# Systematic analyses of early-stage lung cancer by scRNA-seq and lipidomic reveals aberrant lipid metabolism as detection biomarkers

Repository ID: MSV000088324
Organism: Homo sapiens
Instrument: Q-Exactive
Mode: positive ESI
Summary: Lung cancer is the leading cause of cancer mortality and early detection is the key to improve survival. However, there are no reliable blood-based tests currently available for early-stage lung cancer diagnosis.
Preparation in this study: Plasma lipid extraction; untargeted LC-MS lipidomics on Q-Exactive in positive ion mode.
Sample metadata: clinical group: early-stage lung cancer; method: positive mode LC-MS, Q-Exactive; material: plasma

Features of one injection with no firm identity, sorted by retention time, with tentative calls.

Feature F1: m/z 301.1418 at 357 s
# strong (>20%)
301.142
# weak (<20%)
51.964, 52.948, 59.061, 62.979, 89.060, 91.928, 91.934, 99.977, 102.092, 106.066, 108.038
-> Fragments with one fitting formula: 106.066 C7H8N+, 89.060 C4H9O2+, 59.061 C2H7N2+.

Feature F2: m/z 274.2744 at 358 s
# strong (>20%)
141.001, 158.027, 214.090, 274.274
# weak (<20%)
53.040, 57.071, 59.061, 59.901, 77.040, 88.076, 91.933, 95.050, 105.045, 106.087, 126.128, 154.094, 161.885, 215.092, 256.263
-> Composition C16H36NO2+; not identified further.

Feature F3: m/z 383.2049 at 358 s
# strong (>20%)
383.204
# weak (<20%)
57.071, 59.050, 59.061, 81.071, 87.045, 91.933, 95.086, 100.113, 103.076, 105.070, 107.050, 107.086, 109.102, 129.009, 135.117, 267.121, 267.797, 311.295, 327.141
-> Likely Tributyl citrate, CCCCOC(=O)CC(O)(CC(=O)OCCCC)C(=O)OCCCC (C18H32O7, [M+Na]+). A better scan would help confirm this.
Candidates for C18H32O7 [M+Na]+, with the chance of each: Tributyl citrate, CCCCOC(=O)CC(O)(CC(=O)OCCCC)C(=O)OCCCC: 0.72 | none of these: 0.28
Fragment ions: 57.071: C4H9+ from *CCCC | 59.050: C3H7O+ | 81.071: C6H9+ | 87.045: C4H7O2+ | 95.086: C7H11+ | 103.076: C5H11O2+ from *C(=O)OCCCC | 105.070: C8H9+ | 107.050: C7H7O+ | 107.086: C8H11+ | 109.102: C8H13+ | 135.117: C10H15+ | 267.121: C12H20NaO5+ | 327.141: C14H24NaO7+ | 383.204: C18H32NaO7+ (precursor)

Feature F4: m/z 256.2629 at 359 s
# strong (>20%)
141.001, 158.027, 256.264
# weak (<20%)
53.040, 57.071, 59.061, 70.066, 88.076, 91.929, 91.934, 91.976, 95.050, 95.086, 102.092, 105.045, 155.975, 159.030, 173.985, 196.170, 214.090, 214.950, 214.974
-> Best ion formula, uncertain: C16H34NO+. Much of the strong signal is not assigned to this ion.

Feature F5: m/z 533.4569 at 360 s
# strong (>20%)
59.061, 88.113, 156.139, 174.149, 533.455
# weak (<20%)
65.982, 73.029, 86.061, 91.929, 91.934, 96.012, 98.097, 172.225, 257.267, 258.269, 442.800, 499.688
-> Best ion formula, uncertain: C32H62NaO4+. Another ion of the same compound would help confirm this. Much of the strong signal is not assigned to this ion.

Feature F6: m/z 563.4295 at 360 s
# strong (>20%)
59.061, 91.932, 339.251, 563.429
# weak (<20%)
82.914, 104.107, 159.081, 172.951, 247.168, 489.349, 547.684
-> Fragments with one fitting formula: 104.107 C5H14NO+, 59.061 C2H7N2+.

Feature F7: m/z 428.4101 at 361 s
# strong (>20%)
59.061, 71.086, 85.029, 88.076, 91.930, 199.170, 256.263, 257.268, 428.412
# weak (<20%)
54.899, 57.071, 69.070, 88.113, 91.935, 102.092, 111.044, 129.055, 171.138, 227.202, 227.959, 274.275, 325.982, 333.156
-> Fragments with one fitting formula: 88.113 C5H14N+, 88.076 C4H10NO+, 85.029 C4H5O2+, 71.086 C5H11+, 69.070 C5H9+, 59.061 C2H7N2+, 57.071 C4H9+.

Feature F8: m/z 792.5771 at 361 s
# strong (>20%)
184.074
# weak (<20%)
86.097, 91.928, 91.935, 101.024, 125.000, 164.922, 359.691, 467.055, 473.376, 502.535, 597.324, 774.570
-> Likely the lipid PC 34:1;O2 (C42H82NO10P, [M+H]+).
Fragment ions: 86.097: C5H12N+ | 101.024: C4H5O3+ | 125.000: C2H6O4P+ | 473.376: C27H54O4P+ | 502.535: C35H68N+ | 774.570: C42H81NO9P+

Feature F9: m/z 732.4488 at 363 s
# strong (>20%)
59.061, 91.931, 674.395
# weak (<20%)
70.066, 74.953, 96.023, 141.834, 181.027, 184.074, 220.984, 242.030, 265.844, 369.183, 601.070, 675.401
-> Fragments with one fitting formula: 70.066 C4H8N+, 59.061 C2H7N2+.

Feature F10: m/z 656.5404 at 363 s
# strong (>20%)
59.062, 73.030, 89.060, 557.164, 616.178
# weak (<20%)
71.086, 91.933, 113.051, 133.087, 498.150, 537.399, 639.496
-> Fragments with one fitting formula: 89.060 C4H9O2+, 73.030 C3H5O2+, 71.086 C5H11+, 59.062 C2H7N2+.

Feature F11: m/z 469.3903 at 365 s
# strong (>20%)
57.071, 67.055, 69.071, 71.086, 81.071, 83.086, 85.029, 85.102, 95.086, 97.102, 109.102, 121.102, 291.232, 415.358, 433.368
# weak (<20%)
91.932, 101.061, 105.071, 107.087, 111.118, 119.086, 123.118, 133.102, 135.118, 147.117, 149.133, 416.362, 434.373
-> Best ion formula, uncertain: C28H53O5+. A better scan would help confirm this.
Fragment ions: 57.071: C4H9+ | 67.055: C5H7+ | 69.071: C5H9+ | 71.086: C5H11+ | 81.071: C6H9+ | 83.086: C6H11+ | 85.029: C4H5O2+ | 85.102: C6H13+ | 95.086: C7H11+ | 97.102: C7H13+ | 101.061: C5H9O2+ | 105.071: C8H9+ | 107.087: C8H11+ | 109.102: C8H13+ | 111.118: C8H15+ | 119.086: C9H11+ | 121.102: C9H13+ | 123.118: C9H15+ | 133.102: C10H13+ | 135.118: C10H15+ | 147.117: C11H15+ | 149.133: C11H17+ | 415.358: C28H47O2+ | 433.368: C28H49O3+

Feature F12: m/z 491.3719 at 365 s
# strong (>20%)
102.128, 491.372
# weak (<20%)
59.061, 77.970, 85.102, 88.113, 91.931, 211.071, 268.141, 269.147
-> Best ion formula, uncertain: C28H52NaO5+. Another ion of the same compound would help confirm this.

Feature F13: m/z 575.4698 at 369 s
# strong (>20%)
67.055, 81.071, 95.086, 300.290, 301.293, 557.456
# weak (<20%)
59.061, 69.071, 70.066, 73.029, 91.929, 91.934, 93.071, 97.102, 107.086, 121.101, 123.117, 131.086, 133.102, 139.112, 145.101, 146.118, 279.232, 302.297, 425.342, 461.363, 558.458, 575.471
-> Best ion formula, uncertain: C36H63O5+. The call may need more than this one scan. Much of the strong signal is not assigned to this ion.

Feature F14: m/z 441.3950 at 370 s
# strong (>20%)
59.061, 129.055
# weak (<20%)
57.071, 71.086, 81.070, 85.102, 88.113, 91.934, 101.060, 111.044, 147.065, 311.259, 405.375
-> Likely formula C27H52O4 ([M+H]+, ion C27H53O4+). Class: Fatty Acyls.
Candidates for C27H52O4 [M+H]+, with the chance of each: CCCCCCCCCCCCCOC(=O)CCCCC(=O)OCCCCCCCC (in silico): 0.14 | none of these: 0.86
Fragment ions: 57.071: C4H9+ | 71.086: C5H11+ | 85.102: C6H13+ | 101.060: C5H9O2+ | 111.044: C6H7O2+ | 129.055: C6H9O3+ | 147.065: C6H11O4+ | 311.259: C19H35O3+

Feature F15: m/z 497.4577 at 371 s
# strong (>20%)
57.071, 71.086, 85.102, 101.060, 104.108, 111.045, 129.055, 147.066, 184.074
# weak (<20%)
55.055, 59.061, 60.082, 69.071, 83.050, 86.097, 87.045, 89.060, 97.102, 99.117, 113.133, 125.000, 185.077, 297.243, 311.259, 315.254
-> Fragments with one fitting formula: 113.133 C8H17+, 104.108 C5H14NO+, 99.117 C7H15+, 86.097 C5H12N+, 85.102 C6H13+, 71.086 C5H11+, 59.061 C2H7N2+, 57.071 C4H9+, 55.055 C4H7+.

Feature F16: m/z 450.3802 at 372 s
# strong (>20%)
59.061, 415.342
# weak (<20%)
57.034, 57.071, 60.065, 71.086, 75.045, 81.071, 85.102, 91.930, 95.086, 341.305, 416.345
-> Best ion formula, uncertain: C24H52NO6+. Much of the strong signal is not assigned to this ion.

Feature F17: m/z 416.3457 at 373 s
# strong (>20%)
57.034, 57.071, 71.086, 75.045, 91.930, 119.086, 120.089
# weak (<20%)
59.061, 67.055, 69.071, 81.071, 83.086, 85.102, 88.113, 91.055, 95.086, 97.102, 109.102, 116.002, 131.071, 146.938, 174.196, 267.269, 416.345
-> Best ion formula, uncertain: C24H47O5+.

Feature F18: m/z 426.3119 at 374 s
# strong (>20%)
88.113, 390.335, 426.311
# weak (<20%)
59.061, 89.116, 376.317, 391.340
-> Neutral losses: HCl to 390.335. Fragments with one fitting formula: 88.113 C5H14N+, 59.061 C2H7N2+.

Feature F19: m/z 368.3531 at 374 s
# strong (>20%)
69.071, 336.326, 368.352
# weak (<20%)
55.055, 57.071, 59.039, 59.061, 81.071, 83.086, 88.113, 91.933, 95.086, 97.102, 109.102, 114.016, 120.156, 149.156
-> Likely formula C23H45NO2 ([M+H]+, ion C23H46NO2+). A better scan would help confirm this.
Fragment ions: 55.055: C4H7+ | 57.071: C4H9+ | 69.071: C5H9+ | 81.071: C6H9+ | 83.086: C6H11+ | 88.113: C5H14N+ | 95.086: C7H11+ | 97.102: C7H13+ | 109.102: C8H13+ | 336.326: C22H42NO+ | 368.352: C23H46NO2+ (precursor)
